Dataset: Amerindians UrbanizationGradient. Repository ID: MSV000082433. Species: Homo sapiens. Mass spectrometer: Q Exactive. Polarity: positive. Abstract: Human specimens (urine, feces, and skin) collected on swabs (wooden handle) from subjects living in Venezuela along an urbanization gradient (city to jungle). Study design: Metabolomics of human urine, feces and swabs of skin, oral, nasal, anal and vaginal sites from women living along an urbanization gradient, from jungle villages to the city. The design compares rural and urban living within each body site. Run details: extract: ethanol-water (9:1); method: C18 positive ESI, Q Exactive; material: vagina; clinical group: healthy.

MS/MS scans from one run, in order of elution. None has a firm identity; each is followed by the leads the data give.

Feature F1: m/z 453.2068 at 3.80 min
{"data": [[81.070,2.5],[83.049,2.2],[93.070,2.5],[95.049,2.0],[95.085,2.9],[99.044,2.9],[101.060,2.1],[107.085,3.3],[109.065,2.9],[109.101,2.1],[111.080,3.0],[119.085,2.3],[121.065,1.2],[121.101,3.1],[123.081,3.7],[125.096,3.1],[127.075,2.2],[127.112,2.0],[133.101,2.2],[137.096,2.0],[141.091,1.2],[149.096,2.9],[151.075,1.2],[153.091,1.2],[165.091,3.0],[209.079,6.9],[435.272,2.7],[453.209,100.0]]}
C21H34NaO9+; most likely C21H34O9 as [M+Na]+. No structure assigned. A better scan would help confirm this.
Assigned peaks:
- 81.070 = C6H9+
- 83.049 = C5H7O+
- 93.070 = C7H9+
- 95.049 = C6H7O+
- 95.085 = C7H11+
- 99.044 = C5H7O2+
- 101.060 = C5H9O2+
- 107.085 = C8H11+
- 109.065 = C7H9O+
- 109.101 = C8H13+
- 111.080 = C7H11O+
- 119.085 = C9H11+
- 121.065 = C8H9O+
- 127.075 = C7H11O2+
- 127.112 = C8H15O+
- 137.096 = C9H13O+
- 141.091 = C8H13O2+
- 149.096 = C10H13O+
- 151.075 = C9H11O2+
- 153.091 = C9H13O2+
- 165.091 = C10H13O2+
- 209.079 = C9H14NaO4+
- 453.209 = C21H34NaO9+ (precursor)

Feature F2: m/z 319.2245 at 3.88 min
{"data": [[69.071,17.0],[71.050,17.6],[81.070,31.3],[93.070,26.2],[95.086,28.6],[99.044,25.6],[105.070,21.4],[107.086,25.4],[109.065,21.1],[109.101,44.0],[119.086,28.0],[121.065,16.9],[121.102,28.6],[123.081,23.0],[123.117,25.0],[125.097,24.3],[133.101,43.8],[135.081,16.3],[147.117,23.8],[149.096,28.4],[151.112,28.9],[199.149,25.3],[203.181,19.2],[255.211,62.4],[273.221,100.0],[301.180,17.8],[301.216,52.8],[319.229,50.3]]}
C20H31O3+; most likely C20H30O3 as [M+H]+. No structure assigned. Class: Prenol lipids.
Assigned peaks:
- 69.071 = C5H9+
- 71.050 = C4H7O+
- 81.070 = C6H9+
- 93.070 = C7H9+
- 95.086 = C7H11+
- 99.044 = C5H7O2+
- 105.070 = C8H9+
- 107.086 = C8H11+
- 109.065 = C7H9O+
- 109.101 = C8H13+
- 119.086 = C9H11+
- 121.065 = C8H9O+
- 123.117 = C9H15+
- 135.081 = C9H11O+
- 147.117 = C11H15+
- 149.096 = C10H13O+
- 151.112 = C10H15O+
- 199.149 = C15H19+
- 203.181 = C15H23+
- 255.211 = C19H27+ (loss of CH2O2 + H2O)
- 273.221 = C19H29O+ (loss of CH2O2)
- 301.216 = C20H29O2+ (loss of H2O)
- 319.229 = C20H31O3+ (precursor)
Structure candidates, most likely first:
- Isosteviol, CC12CCC3C(CCC4C(C)(C(=O)O)CCCC34C)(CC1=O)C2 as [M+H]+, p=0.12
- Steviol, C=C1CC23CCC4C(C)(C(=O)O)CCCC4(C)C2CCC1(O)C3 as [M+H]+, p=0.09
- C=C1CCC2C(C)(C(=O)O)CCCC2(C)C1CCC(=CCO)CO as [M+H-H2O]+, p=0.07
- CC(C)C1=CC2(O)CCC3C(C)(C)CCCC34C(=O)OC24CC1 as [M+H]+, p=0.05
- none of these, p=0.67

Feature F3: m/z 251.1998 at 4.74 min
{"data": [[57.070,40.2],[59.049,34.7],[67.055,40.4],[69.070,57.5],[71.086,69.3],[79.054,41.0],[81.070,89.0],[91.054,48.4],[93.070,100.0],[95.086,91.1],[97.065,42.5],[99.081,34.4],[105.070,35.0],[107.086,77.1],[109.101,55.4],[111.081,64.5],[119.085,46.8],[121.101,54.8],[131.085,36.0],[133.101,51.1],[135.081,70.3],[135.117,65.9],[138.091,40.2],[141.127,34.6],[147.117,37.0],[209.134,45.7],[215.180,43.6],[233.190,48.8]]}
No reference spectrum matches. Formula: undetermined. Precursor loses H2O to 233.190, 2 H2O to 215.180. Small ions: 147.117 C11H15+, 135.117 C10H15+, 119.085 C9H11+, 109.101 C8H13+, 107.086 C8H11+, 105.070 C8H9+, 95.086 C7H11+, 93.070 C7H9+, 91.054 C7H7+, 81.070 C6H9+, 79.054 C6H7+, 71.086 C5H11+, 69.070 C5H9+, 67.055 C5H7+, 59.049 C3H7O+, 57.070 C4H9+. Commonly read as 91.054 (benzyl or tropylium), though other structures fit.

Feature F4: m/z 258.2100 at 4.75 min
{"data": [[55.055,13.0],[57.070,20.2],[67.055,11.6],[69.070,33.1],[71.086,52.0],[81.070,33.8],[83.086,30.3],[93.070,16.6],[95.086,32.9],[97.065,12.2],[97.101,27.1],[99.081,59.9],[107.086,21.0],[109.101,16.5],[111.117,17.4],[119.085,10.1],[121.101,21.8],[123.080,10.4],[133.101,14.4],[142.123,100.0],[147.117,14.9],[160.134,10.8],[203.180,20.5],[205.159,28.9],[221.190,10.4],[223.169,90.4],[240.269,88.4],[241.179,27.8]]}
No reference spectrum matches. Formula: undetermined. Small ions: 57.070 C4H9+, 55.055 C4H7+.

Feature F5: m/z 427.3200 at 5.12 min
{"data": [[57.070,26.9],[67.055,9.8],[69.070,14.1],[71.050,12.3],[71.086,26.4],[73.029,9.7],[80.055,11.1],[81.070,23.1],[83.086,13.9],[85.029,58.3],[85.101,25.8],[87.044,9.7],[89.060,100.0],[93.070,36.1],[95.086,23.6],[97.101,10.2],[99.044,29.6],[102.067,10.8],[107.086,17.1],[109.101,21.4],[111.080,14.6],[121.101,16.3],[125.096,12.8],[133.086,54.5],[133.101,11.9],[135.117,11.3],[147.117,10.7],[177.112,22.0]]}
Tentative composition C28H43O3+.
Assigned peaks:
- 57.070 = C4H9+
- 67.055 = C5H7+
- 69.070 = C5H9+
- 71.050 = C4H7O+
- 71.086 = C5H11+
- 73.029 = C3H5O2+
- 81.070 = C6H9+
- 83.086 = C6H11+
- 85.029 = C4H5O2+
- 85.101 = C6H13+
- 87.044 = C4H7O2+
- 93.070 = C7H9+
- 95.086 = C7H11+
- 97.101 = C7H13+
- 99.044 = C5H7O2+
- 107.086 = C8H11+
- 109.101 = C8H13+
- 111.080 = C7H11O+
- 135.117 = C10H15+
- 147.117 = C11H15+

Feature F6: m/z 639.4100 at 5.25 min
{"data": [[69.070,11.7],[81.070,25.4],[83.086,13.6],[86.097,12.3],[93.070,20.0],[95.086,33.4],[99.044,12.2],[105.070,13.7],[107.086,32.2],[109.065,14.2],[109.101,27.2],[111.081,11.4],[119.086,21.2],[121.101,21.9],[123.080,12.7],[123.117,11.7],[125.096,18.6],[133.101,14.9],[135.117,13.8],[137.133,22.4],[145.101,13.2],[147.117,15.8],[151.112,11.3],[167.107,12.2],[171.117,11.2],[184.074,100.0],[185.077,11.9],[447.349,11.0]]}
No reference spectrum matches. Formula: undetermined. Small ions: 171.117 C13H15+, 147.117 C11H15+, 145.101 C11H13+, 137.133 C10H17+, 135.117 C10H15+, 123.117 C9H15+, 119.086 C9H11+, 109.101 C8H13+, 107.086 C8H11+, 105.070 C8H9+, 95.086 C7H11+, 93.070 C7H9+, 86.097 C5H12N+, 83.086 C6H11+, 81.070 C6H9+, 69.070 C5H9+.

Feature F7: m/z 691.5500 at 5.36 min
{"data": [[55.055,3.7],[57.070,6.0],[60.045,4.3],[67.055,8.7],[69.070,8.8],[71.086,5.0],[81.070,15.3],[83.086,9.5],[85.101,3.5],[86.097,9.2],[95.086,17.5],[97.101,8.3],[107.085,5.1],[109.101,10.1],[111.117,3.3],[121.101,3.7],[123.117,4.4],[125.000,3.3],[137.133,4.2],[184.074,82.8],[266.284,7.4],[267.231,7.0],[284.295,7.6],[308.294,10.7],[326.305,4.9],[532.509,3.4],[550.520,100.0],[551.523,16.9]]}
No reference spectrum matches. Formula: undetermined. Small ions: 109.101 C8H13+, 107.085 C8H11+, 97.101 C7H13+, 95.086 C7H11+, 86.097 C5H12N+, 83.086 C6H11+, 81.070 C6H9+, 69.070 C5H9+, 67.055 C5H7+, 57.070 C4H9+.

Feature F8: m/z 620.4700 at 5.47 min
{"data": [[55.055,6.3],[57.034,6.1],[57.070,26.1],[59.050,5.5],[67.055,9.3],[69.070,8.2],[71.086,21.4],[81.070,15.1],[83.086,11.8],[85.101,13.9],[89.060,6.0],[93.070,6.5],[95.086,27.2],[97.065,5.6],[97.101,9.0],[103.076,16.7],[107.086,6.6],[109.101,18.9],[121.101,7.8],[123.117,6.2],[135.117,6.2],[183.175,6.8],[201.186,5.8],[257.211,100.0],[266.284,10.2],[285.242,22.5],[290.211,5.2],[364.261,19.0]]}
Tentative composition C33H66NO9+. This spectrum alone may not be enough to confirm it.
Assigned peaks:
- 55.055 = C4H7+
- 57.034 = C3H5O+
- 57.070 = C4H9+
- 59.050 = C3H7O+
- 67.055 = C5H7+
- 69.070 = C5H9+
- 71.086 = C5H11+
- 81.070 = C6H9+
- 83.086 = C6H11+
- 85.101 = C6H13+
- 93.070 = C7H9+
- 95.086 = C7H11+
- 97.065 = C6H9O+
- 97.101 = C7H13+
- 103.076 = C5H11O2+
- 107.086 = C8H11+
- 109.101 = C8H13+
- 123.117 = C9H15+
- 135.117 = C10H15+
- 183.175 = C12H23O+
- 201.186 = C12H25O2+
- 257.211 = C15H29O3+
- 266.284 = C18H36N+
- 285.242 = C17H33O3+
- 290.211 = C18H28NO2+

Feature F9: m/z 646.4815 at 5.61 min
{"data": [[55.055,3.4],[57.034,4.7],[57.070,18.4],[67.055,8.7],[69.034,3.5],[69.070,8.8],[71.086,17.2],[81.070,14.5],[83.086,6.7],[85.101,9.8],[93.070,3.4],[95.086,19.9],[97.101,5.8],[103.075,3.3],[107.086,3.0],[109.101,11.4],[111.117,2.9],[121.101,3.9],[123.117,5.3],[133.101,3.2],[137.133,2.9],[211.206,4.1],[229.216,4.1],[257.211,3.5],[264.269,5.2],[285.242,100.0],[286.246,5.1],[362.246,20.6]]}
Tentatively the lipid PE O-30:2 (C35H68NO7P, [M+H]+).
Assigned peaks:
- 57.034 = C3H5O+
- 57.070 = C4H9+
- 67.055 = C5H7+
- 69.070 = C5H9+
- 71.086 = C5H11+
- 81.070 = C6H9+
- 83.086 = C6H11+
- 85.101 = C6H13+
- 95.086 = C7H11+
- 97.101 = C7H13+
- 109.101 = C8H13+
- 123.117 = C9H15+
- 211.206 = C14H27O+
- 229.216 = C14H29O2+
- 264.269 = C18H34N+
- 285.242 = C17H33O3+
- 362.246 = C18H37NO4P+

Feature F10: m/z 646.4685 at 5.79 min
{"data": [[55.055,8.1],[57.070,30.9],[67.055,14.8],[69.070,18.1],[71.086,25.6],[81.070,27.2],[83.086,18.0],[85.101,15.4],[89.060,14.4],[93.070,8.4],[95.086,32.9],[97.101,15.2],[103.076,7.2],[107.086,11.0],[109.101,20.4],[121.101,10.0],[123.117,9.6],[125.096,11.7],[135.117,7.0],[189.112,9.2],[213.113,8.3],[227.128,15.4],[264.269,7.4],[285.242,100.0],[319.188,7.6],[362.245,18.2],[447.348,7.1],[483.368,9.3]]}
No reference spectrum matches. Candidate ion formulas, none certain: C38H64NO7+ (score 0.50, explains 100%). If C38H64NO7+: main product ions: 483.368 C28H51O6+, 447.348 C28H47O4+, 285.242 C17H33O3+, 264.269 C18H34N+, 227.128 C12H19O4+, 213.113 C11H17O4+, 189.112 C9H17O4+, 135.117 C10H15+, 123.117 C9H15+, 109.101 C8H13+, 107.086 C8H11+, 103.076 C5H11O2+, 97.101 C7H13+, 95.086 C7H11+, 93.070 C7H9+, 85.101 C6H13+, 83.086 C6H11+, 81.070 C6H9+, 71.086 C5H11+, 69.070 C5H9+, 67.055 C5H7+, 57.070 C4H9+, 55.055 C4H7+.

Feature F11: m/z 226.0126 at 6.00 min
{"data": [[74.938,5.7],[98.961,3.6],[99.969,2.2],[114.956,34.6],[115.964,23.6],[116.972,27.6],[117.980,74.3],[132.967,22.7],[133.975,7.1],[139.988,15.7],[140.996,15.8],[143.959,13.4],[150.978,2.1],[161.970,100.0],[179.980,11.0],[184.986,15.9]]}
Reads as inorganic or metal-containing ion.

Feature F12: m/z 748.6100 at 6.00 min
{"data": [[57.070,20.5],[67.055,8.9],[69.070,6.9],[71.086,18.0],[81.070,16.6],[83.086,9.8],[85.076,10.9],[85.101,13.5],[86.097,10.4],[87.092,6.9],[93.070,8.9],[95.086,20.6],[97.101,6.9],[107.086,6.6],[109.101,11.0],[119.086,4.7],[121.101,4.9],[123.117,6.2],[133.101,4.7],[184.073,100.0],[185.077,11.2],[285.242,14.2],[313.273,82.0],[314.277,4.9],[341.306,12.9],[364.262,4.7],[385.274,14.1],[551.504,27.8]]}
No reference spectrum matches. Formula: undetermined. Small ions: 123.117 C9H15+, 109.101 C8H13+, 107.086 C8H11+, 97.101 C7H13+, 95.086 C7H11+, 93.070 C7H9+, 87.092 C4H11N2+, 86.097 C5H12N+, 85.101 C6H13+, 85.076 C4H9N2+, 83.086 C6H11+, 81.070 C6H9+, 71.086 C5H11+, 69.070 C5H9+, 67.055 C5H7+, 57.070 C4H9+.

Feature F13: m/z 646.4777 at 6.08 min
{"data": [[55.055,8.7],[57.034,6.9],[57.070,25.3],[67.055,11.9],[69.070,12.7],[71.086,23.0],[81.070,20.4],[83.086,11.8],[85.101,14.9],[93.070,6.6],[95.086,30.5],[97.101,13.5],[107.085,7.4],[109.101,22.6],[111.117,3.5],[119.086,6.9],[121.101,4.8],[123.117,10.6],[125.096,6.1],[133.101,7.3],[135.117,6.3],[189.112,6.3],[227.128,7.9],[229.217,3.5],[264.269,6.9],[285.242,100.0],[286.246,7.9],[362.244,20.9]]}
Tentatively the lipid PE O-30:2 (C35H68NO7P, [M+H]+).
Assigned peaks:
- 55.055 = C4H7+
- 57.034 = C3H5O+
- 57.070 = C4H9+
- 67.055 = C5H7+
- 69.070 = C5H9+
- 71.086 = C5H11+
- 81.070 = C6H9+
- 83.086 = C6H11+
- 85.101 = C6H13+
- 93.070 = C7H9+
- 95.086 = C7H11+
- 97.101 = C7H13+
- 107.085 = C8H11+
- 109.101 = C8H13+
- 119.086 = C9H11+
- 123.117 = C9H15+
- 135.117 = C10H15+
- 189.112 = C9H17O4+
- 227.128 = C12H19O4+
- 264.269 = C18H34N+
- 285.242 = C17H33O3+
- 362.244 = C18H37NO4P+

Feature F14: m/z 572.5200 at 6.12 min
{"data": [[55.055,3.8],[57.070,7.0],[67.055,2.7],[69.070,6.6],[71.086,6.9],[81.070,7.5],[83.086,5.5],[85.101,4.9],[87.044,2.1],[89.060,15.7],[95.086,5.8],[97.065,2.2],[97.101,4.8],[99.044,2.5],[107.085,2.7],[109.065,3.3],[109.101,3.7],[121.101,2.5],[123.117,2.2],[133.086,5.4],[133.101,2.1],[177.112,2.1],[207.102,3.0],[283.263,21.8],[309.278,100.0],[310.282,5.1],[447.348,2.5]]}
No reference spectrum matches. Formula: undetermined. Small ions: 95.086 C7H11+, 89.060 C4H9O2+, 83.086 C6H11+, 81.070 C6H9+, 71.086 C5H11+, 69.070 C5H9+, 57.070 C4H9+. Commonly read as 89.060 (polyethylene glycol unit), though other structures fit.

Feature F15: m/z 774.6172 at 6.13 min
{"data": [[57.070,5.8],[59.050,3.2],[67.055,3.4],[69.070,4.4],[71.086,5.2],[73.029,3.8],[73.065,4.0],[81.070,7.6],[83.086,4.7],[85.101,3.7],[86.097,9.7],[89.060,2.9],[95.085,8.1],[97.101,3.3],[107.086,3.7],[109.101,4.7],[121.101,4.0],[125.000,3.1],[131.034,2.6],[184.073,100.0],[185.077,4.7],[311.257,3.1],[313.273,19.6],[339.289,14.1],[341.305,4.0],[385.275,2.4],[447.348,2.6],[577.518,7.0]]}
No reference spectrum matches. Formula: undetermined. Small ions: 95.085 C7H11+, 86.097 C5H12N+, 81.070 C6H9+, 71.086 C5H11+, 57.070 C4H9+.
